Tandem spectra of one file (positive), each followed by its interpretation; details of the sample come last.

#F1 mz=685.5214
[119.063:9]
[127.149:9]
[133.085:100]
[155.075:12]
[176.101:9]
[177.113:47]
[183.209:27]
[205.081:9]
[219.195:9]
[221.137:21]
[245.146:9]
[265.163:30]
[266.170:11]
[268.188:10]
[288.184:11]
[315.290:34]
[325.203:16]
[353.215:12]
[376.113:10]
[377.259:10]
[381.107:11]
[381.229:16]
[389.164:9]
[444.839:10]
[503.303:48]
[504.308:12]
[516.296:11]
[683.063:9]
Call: Ion formula probably C34H73N2O11+. This ion alone may not settle the call. Confidence 0.53. Eluted at 6.7 min.
Annotated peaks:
- m/z 127.149 C9H19+
- m/z 133.085 C6H13O3+
- m/z 177.113 C8H17O4+
- m/z 183.209 C13H27+
- m/z 205.081 C7H13N2O5+
- m/z 219.195 C12H27O3+
- m/z 221.137 C10H21O5+
- m/z 245.146 C11H21N2O4+
- m/z 265.163 C12H25O6+
- m/z 268.188 C15H26NO3+
- m/z 315.290 C19H39O3+
- m/z 353.215 C16H33O8+

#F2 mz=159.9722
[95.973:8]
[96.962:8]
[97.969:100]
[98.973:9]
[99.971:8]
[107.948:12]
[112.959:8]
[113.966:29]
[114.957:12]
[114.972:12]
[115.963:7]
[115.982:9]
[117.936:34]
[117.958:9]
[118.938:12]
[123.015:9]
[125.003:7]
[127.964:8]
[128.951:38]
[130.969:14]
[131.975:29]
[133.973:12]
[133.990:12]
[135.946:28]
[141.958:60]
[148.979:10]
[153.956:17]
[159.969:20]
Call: Reads as inorganic or metal-containing ion. Confidence 0.80. Eluted at 10.0 min.

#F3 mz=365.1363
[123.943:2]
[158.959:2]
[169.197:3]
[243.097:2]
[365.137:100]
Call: Ion formula probably C20H22NaO5+. Eluted at 8.8 min.

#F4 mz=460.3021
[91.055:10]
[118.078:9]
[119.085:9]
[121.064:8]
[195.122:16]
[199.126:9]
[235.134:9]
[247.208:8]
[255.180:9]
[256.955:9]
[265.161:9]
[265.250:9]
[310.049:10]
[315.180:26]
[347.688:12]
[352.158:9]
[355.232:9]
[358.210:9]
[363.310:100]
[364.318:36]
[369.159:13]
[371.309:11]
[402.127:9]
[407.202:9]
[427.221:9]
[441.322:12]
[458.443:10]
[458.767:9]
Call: Ion formula probably C20H47NO8P+. This ion alone may not settle the call. Confidence 0.55. Eluted at 6.4 min.
Annotated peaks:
- m/z 91.055 C7H7+
- m/z 119.085 C9H11+
- m/z 121.064 C8H9O+
- m/z 195.122 C8H19O5+
- m/z 265.250 C18H33O+
- m/z 363.310 C20H43O5+ loss of H4NO3P

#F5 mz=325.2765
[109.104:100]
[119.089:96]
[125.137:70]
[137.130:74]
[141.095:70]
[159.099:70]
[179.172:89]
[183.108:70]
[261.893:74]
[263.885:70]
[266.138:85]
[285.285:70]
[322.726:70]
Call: Ion formula probably C20H37O3+. This scan alone may not settle the call. Eluted at 7.4 min.

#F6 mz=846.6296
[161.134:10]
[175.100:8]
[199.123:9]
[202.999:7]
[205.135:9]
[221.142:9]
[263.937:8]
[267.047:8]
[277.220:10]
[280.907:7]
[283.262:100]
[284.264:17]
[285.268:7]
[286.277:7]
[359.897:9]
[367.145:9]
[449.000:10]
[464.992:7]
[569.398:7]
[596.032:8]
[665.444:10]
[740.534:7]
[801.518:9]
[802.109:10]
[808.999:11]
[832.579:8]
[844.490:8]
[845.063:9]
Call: Ion formula probably C46H89NO10P+. This scan alone may not settle the call. Confidence 0.73. Eluted at 7.5 min.
Annotated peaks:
- m/z 283.262 C18H35O2+

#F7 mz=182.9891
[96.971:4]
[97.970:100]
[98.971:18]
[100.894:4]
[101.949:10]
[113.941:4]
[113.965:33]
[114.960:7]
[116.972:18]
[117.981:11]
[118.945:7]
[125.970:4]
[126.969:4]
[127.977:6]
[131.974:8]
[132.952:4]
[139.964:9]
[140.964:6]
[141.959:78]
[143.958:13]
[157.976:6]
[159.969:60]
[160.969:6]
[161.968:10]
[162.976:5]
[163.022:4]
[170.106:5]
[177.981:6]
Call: Reads as inorganic or metal-containing ion. Confidence 0.80. Eluted at 9.9 min.

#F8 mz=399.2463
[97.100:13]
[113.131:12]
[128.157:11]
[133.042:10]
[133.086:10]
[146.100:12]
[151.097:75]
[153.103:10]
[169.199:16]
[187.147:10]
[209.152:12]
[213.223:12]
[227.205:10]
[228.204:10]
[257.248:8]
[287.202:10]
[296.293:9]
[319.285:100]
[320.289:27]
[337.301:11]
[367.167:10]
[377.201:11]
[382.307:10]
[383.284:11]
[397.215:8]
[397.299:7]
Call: Ion formula probably C18H40O7P+. This scan alone may not settle the call. Confidence 0.60. Eluted at 6.3 min.
Annotated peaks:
- m/z 97.100 C7H13+
- m/z 113.131 C8H17+
- m/z 133.086 C6H13O3+
- m/z 151.097 C6H15O4+
- m/z 187.147 C14H19+
- m/z 209.152 C13H21O2+
- m/z 257.248 C16H33O2+
- m/z 319.285 C18H39O4+ loss of HPO3

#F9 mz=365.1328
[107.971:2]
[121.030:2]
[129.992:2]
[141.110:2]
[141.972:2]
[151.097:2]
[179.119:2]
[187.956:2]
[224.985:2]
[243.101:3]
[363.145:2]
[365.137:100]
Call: Ion formula probably C20H22NaO5+. This scan alone may not settle the call. Eluted at 9.5 min.

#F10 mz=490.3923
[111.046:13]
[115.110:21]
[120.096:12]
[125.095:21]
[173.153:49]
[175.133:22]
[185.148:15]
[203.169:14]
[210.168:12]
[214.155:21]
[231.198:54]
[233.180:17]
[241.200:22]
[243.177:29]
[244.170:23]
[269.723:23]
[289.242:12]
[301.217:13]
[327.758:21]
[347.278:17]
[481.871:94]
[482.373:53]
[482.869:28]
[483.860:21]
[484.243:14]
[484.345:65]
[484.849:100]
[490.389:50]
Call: Ion formula probably C30H52NO4+. This scan alone may not settle the call. Much of the strong signal is not assigned to this ion. Eluted at 8.0 min.

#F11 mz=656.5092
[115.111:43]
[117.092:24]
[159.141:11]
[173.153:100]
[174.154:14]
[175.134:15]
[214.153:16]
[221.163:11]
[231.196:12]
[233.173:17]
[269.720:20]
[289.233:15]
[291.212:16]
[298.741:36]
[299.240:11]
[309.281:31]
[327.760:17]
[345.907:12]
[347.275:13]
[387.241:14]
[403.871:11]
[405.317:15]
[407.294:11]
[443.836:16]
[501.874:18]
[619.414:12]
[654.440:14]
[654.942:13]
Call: Ion formula probably C37H70NO8+. This spectrum alone may not be enough to confirm it. Confidence 0.61. Eluted at 9.3 min.
Annotated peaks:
- m/z 115.111 C7H15O+
- m/z 117.092 C6H13O2+
- m/z 173.153 C10H21O2+
- m/z 231.196 C13H27O3+
- m/z 233.173 C12H25O4+
- m/z 289.233 C16H33O4+
- m/z 405.317 C22H45O6+
- m/z 407.294 C21H43O7+

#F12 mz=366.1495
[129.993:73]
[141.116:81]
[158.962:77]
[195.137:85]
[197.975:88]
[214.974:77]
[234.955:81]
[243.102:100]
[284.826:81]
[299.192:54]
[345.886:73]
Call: Ion formula probably C16H25NNaO7+. This ion alone may not settle the call. Eluted at 9.5 min.

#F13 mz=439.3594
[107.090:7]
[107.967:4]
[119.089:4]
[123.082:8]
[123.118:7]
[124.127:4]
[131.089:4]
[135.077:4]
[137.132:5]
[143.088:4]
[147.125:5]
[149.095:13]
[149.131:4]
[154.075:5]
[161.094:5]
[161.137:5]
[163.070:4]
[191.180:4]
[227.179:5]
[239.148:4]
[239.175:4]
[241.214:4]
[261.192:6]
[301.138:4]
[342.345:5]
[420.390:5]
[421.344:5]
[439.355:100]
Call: Ion formula probably C30H47O2+. Eluted at 8.3 min.

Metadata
Species: Homo sapiens
Mass spectrometer: maXis
Preparation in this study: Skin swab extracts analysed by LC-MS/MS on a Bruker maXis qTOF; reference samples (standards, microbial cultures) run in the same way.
Material: skin swab
Dataset: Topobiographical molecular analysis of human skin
